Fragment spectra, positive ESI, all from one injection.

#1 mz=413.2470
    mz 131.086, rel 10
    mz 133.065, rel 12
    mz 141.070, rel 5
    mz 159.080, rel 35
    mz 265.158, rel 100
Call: By mass alone: 133.065 C9H9O+, 131.086 C10H11+. No confident formula. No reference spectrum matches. Observed at 11.0 min.

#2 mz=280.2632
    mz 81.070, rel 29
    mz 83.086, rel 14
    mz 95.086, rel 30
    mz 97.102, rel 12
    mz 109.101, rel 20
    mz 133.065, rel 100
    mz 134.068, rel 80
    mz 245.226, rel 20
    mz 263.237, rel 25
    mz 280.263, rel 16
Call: Ion formula C18H34NO+; adduct and structure open. Observed at 11.0 min.

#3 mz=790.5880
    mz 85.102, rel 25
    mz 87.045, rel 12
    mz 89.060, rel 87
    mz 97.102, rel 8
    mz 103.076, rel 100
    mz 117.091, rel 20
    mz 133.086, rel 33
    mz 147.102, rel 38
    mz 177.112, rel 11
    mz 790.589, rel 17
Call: [M+NH4]+ of C39H80O14; a weak lead is CCCCCCCCCCCCCOCCOCCOCCOCCOCCOCCOCCOCCOCCOCCOCCOCCOCCO or something close to it. Confidence 0.50. Observed at 11.0 min.
Peaks:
  85.102 = C6H13+
  87.045 = C4H7O2+
  89.060 = C4H9O2+
  97.102 = C7H13+
  103.076 = C5H11O2+
  117.091 = C6H13O2+
  133.086 = C6H13O3+
  147.102 = C7H15O3+
  177.112 = C8H17O4+
  790.589 = precursor
Structure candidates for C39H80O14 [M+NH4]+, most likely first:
  CCCCCCCCCCCCCOCCOCCOCCOCCOCCOCCOCCOCCOCCOCCOCCOCCOCCO (0.10)
  none of these (0.90)

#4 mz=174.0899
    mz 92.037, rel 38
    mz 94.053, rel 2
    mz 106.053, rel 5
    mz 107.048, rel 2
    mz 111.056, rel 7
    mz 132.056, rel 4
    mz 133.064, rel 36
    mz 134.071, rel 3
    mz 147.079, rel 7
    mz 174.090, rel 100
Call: Precursor loses HCN to 147.079. By mass alone: 134.071 C7H8N3+, 132.056 C7H6N3+. No confident formula. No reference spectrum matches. Observed at 11.1 min.

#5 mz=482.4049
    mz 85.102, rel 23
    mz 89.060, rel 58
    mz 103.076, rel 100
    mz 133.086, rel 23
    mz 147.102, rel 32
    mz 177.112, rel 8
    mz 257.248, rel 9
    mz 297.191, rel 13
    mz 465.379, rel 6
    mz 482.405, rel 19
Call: [M+NH4]+ of C25H52O7; a weak lead is CCCCCCCCCCCCOCCOCCOCCOCCOCCOCCOC or something close to it. Confidence 0.52. Observed at 11.1 min.
Peaks:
  85.102 = C6H13+
  103.076 = C5H11O2+
  147.102 = C7H15O3+
  257.248 = C16H33O2+
  297.191 = C13H29O7+
  465.379 = C25H53O7+ (NH3 lost)
  482.405 = precursor
Structure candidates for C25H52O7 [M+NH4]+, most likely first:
  CCCCCCCCCCCCOCCOCCOCCOCCOCCOCCOC (0.52)
  none of these (0.48)

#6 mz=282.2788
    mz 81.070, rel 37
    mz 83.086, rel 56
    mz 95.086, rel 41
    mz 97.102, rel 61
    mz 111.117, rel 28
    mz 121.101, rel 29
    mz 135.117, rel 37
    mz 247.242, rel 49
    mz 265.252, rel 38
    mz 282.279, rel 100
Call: Tentatively the lipid FA 18:1 amide (C18H35NO, [M+H]+). Confidence 0.64. Observed at 11.1 min.
Peaks:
  81.070 = C6H9+
  83.086 = C6H11+
  95.086 = C7H11+
  97.102 = C7H13+
  111.117 = C8H15+
  121.101 = C9H13+
  135.117 = C10H15+
  282.279 = precursor

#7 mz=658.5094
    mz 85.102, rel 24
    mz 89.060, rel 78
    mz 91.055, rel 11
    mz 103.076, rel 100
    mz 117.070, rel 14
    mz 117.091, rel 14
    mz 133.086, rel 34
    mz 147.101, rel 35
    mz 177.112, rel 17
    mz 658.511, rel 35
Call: [M+NH4]+ of C33H68O11; a weak lead is CCCCCCCCCCCCOCCOCCOCCOCCOCCOCCOCCOCCOCCOCCOC or something close to it. Confidence 0.64. Observed at 11.1 min.
Peaks:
  85.102 = C6H13+
  89.060 = C4H9O2+
  91.055 = C7H7+
  103.076 = C5H11O2+
  117.070 = C9H9+
  117.091 = C6H13O2+
  133.086 = C6H13O3+
  147.101 = C7H15O3+
  177.112 = C8H17O4+
  658.511 = precursor
Structure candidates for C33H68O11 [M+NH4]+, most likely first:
  CCCCCCCCCCCCOCCOCCOCCOCCOCCOCCOCCOCCOCCOCCOC (0.64)
  CCCCCCCCCCCCOCCOCCCOCCOCCOCCOCCOCCOCCOCCOCCO (0.11)
  C13-Alcohol-10-ethoxylate, CCCCCCCCCCCCCOCCOCCOCCOCCOCCOCCOCCOCCOCCOCCO (0.03)
  none of these (0.22)

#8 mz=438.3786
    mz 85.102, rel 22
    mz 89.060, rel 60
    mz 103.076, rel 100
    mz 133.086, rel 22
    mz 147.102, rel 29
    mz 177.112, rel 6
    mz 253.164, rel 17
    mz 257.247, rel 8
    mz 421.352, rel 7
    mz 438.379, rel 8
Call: [M+NH4]+ of C23H48O6; probably CCCCCCCCCCCCOCCOCCOCCOCCOCCOC or a near isomer. Confidence 0.73. Observed at 11.1 min.
Peaks:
  85.102 = C6H13+
  103.076 = C5H11O2+
  147.102 = C7H15O3+
  253.164 = C11H25O6+
  421.352 = C23H49O6+ (NH3 lost)
  438.379 = precursor
Structure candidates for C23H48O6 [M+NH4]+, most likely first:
  CCCCCCCCCCCCOCCOCCOCCOCCOCCOC (0.73)
  none of these (0.27)

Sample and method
Source given for the study: environmental samples
Acquired on: Q Exactive
Preparation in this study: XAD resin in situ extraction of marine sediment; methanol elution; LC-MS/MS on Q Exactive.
Study design: Marine sediment was sampled with XAD resin used for in situ extraction of metabolites, and analysed by LC-MS/MS. Runs include sediment extracts, blanks, process controls and a QC.
This injection: material: marine sediment; extract: XAD resin in situ extraction
Study: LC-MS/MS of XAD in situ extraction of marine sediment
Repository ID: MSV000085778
